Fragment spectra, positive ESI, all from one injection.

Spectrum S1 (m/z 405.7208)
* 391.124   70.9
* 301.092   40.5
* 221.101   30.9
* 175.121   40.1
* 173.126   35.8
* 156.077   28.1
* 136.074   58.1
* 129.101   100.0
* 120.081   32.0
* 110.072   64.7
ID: Unassigned. tR 186 s.

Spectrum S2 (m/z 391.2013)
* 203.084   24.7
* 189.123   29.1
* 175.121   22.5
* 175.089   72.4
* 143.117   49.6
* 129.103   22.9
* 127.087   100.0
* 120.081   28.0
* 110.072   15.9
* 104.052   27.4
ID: Best ion formula, uncertain: C16H31N4O5S+. This spectrum alone may not be enough to confirm it. tR 194 s.

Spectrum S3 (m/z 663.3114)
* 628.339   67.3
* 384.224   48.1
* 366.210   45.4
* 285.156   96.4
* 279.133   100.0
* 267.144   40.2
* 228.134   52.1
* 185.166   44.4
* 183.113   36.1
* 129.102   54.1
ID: Unknown. tR 216 s.

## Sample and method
Organisms in the study include: Homo sapiens, Rattus norvegicus
Instrument: maXis
Preparation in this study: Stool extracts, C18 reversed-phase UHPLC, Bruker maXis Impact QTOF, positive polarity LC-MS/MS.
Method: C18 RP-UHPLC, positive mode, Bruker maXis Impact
Material: stool
Data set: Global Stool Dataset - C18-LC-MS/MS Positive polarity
Tags: Stool
